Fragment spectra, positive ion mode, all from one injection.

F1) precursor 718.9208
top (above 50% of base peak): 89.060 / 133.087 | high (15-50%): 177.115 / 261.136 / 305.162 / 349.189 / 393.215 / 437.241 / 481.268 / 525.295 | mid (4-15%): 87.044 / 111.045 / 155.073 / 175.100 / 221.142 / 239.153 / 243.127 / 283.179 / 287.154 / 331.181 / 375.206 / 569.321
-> By mass alone: 89.060 C4H9O2+, 87.044 C4H7O2+. Commonly read as 89.060 (polyethylene glycol unit), though other structures fit. It comes off at 239 s.

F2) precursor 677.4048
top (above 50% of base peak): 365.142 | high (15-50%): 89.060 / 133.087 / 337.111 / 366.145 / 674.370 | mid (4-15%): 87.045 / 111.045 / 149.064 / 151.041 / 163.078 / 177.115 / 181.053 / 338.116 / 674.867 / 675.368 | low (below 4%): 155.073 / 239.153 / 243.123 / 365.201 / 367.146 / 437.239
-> By mass alone: 89.060 C4H9O2+, 87.045 C4H7O2+. Commonly read as 89.060 (polyethylene glycol unit), though other structures fit. It comes off at 240 s.

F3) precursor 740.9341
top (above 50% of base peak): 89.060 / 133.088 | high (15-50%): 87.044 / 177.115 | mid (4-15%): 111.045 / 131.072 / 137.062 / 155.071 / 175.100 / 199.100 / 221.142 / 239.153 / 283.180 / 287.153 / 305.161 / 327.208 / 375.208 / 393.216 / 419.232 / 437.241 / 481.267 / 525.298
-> By mass alone: 89.060 C4H9O2+, 87.044 C4H7O2+. Commonly read as 89.060 (polyethylene glycol unit), though other structures fit. It comes off at 243 s.

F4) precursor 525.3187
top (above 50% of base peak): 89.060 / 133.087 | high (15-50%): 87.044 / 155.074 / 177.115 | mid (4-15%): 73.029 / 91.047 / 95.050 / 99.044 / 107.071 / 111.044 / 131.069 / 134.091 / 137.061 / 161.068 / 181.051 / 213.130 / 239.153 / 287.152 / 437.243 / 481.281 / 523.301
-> By mass alone: 89.060 C4H9O2+, 87.044 C4H7O2+, 73.029 C3H5O2+. Commonly read as 89.060 (polyethylene glycol unit), though other structures fit. It comes off at 247 s.

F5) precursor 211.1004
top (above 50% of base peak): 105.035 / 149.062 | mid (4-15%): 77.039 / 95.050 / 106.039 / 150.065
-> Tentative formulas, best first: C8H19O4S+ (82% of fragment height). It comes off at 248 s.

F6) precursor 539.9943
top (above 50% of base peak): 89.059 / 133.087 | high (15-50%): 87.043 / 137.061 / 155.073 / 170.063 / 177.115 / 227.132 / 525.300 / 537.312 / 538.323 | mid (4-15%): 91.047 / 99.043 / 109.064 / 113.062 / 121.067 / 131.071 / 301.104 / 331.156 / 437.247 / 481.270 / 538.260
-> By mass alone: 113.062 C6H9O2+, 89.059 C4H9O2+, 87.043 C4H7O2+. Commonly read as 89.059 (polyethylene glycol unit), though other structures fit. It comes off at 249 s.

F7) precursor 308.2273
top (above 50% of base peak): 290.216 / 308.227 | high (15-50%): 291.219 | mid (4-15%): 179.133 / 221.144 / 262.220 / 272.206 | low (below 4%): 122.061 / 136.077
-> Precursor loses H2O to 290.216, CH2O2 to 262.220. It comes off at 254 s.

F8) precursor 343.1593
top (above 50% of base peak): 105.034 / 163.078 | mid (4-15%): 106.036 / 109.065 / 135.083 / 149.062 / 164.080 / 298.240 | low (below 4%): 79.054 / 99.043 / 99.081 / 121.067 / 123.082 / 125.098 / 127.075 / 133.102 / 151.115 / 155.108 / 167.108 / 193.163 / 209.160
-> The ion is C20H23O5+. A better scan would help confirm this. Some main peaks are unassigned, so the spectrum may be mixed. It comes off at 257 s.

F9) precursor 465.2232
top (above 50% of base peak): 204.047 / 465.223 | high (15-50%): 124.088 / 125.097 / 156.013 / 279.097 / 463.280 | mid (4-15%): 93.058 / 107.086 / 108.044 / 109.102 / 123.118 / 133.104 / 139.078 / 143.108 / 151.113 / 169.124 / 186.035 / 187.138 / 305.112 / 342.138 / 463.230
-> By mass alone: 169.124 C10H17O2+, 123.118 C9H15+. It comes off at 260 s.

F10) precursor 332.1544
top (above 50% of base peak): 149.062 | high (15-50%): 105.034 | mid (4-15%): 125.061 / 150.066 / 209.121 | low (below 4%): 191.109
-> The ion is C18H22NO5+. A better scan would help confirm this. Some main peaks are unassigned, so the spectrum may be mixed. It comes off at 261 s.

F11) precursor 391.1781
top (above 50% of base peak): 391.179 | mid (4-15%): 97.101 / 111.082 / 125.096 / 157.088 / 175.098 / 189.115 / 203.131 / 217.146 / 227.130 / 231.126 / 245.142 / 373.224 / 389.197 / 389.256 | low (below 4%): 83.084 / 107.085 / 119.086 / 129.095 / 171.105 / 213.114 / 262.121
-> Tentative formulas, best first: C22H23N4O3+ (85% of fragment height). By mass alone: 97.101 C7H13+, 83.084 C6H11+. It comes off at 264 s.

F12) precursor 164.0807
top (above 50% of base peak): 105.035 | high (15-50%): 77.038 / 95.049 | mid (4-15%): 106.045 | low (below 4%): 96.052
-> The ion is C10H11O2+. The selected precursor is its M+1 isotope peak. (p = 0.92). It comes off at 267 s.

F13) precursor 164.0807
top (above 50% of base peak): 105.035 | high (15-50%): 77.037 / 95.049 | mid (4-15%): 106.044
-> Best ion formula, uncertain: C10H11O2+. The selected precursor is its M+1 isotope peak. (p = 0.88). It comes off at 268 s.

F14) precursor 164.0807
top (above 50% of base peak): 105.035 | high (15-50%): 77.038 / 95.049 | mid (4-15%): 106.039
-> The ion is C10H11O2+. The selected precursor is its M+1 isotope peak. (p = 0.93). It comes off at 272 s.

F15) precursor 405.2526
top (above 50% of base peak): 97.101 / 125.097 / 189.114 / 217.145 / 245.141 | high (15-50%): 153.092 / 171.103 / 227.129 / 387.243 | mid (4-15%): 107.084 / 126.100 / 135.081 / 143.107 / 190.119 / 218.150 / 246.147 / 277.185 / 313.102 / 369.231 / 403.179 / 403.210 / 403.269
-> Best ion formula, uncertain: C20H37O8+. It comes off at 280 s.
Annotated peaks: 97.101: C7H13+; 107.084: C8H11+; 125.097: C8H13O+; 135.081: C9H11O+; 143.107: C8H15O2+; 153.092: C9H13O2+; 171.103: C9H15O3+; 189.114: C9H17O4+; 217.145: C11H21O4+; 227.129: C12H19O4+; 245.141: C12H21O5+; 369.231: C20H33O6+

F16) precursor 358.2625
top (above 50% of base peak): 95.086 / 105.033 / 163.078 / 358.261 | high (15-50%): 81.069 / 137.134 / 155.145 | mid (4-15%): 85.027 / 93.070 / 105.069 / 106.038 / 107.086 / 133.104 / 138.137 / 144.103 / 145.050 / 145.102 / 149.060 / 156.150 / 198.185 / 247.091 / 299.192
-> Best ion formula, uncertain: C19H36NO5+. A better scan would help confirm this. (p = 0.73). It comes off at 280 s.
Annotated peaks: 81.069: C6H9+; 85.027: C4H5O2+; 93.070: C7H9+; 95.086: C7H11+; 105.033: C7H5O+; 105.069: C8H9+; 107.086: C8H11+; 137.134: C10H17+; 144.103: C7H14NO2+; 145.050: C6H9O4+; 145.102: C11H13+; 149.060: C9H9O2+; 198.185: C12H24NO+; 358.261: C19H36NO5+ (precursor)

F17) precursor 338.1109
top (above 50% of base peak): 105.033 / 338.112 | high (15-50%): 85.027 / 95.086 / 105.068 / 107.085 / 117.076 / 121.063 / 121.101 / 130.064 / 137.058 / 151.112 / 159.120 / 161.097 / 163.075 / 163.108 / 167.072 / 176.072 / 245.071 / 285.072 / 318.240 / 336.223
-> Tentatively Diethylene glycol dibenzoate, O=C(OCCOCCOC(=O)c1ccccc1)c1ccccc1 (C18H18O5, [M+Na]+). The selected precursor is its M+1 isotope peak. (p = 0.56). It comes off at 286 s.

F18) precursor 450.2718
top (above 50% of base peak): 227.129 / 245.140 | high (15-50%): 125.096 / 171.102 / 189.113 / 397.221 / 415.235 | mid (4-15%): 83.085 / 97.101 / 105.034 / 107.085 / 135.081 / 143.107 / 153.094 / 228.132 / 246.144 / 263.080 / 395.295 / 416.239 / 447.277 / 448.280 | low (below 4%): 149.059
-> Best ion formula, uncertain: C21H40NO9+. It comes off at 294 s.
Annotated peaks: 83.085: C6H11+; 97.101: C7H13+; 105.034: C7H5O+; 107.085: C8H11+; 125.096: C8H13O+; 135.081: C9H11O+; 143.107: C8H15O2+; 171.102: C9H15O3+; 189.113: C9H17O4+; 227.129: C12H19O4+; 245.140: C12H21O5+; 397.221: C21H33O7+; 415.235: C21H35O8+

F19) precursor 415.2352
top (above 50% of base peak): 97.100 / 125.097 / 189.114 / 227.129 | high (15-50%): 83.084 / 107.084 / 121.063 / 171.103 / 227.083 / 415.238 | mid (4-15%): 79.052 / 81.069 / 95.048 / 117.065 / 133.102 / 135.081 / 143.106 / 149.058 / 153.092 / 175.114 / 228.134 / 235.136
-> Best ion formula, uncertain: C21H35O8+. (p = 0.67). It comes off at 294 s.
Annotated peaks: 81.069: C6H9+; 83.084: C6H11+; 95.048: C6H7O+; 97.100: C7H13+; 107.084: C8H11+; 121.063: C8H9O+; 125.097: C8H13O+; 133.102: C10H13+; 135.081: C9H11O+; 143.106: C8H15O2+; 153.092: C9H13O2+; 171.103: C9H15O3+; 175.114: C12H15O+; 189.114: C9H17O4+; 227.129: C12H19O4+; 415.238: C21H35O8+ (precursor)

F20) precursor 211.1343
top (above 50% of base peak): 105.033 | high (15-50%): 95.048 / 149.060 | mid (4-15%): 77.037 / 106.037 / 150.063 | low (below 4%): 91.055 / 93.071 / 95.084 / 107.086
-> Likely formula C12H18O3 ([M+H]+, ion C12H19O3+). (p = 0.85). It comes off at 298 s.
Annotated peaks: 77.037: C6H5+; 95.048: C6H7O+; 105.033: C7H5O+; 149.060: C9H9O2+

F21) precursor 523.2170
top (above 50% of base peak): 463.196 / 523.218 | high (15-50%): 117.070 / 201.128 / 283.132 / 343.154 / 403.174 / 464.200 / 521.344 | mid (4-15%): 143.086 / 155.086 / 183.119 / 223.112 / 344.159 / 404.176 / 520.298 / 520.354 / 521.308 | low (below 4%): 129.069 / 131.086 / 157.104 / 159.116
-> Likely formula C24H36O11 ([M+Na]+, ion C24H36NaO11+). (p = 0.89). It comes off at 302 s.
Annotated peaks: 117.070: C9H9+; 131.086: C10H11+; 143.086: C11H11+; 155.086: C12H11+; 183.119: C14H15+; 201.128: C14H17O+; 223.112: C16H15O+; 343.154: C18H24NaO5+; 523.218: C24H36NaO11+ (precursor)

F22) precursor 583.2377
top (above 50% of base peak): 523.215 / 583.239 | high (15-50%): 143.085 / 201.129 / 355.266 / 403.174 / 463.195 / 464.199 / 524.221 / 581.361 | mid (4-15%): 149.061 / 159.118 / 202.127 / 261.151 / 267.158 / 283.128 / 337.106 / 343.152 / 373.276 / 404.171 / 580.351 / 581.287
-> Likely formula C26H40O13 ([M+Na]+, ion C26H40NaO13+). (p = 0.71). It comes off at 305 s.
Annotated peaks: 143.085: C11H11+; 149.061: C9H9O2+; 159.118: C12H15+; 201.129: C14H17O+; 261.151: C16H21O3+; 283.128: C16H20NaO3+; 343.152: C18H24NaO5+; 403.174: C20H28NaO7+; 523.215: C24H36NaO11+; 583.239: C26H40NaO13+ (precursor)

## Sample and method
Species: Homo sapiens
Mass spectrometer: maXis
Preparation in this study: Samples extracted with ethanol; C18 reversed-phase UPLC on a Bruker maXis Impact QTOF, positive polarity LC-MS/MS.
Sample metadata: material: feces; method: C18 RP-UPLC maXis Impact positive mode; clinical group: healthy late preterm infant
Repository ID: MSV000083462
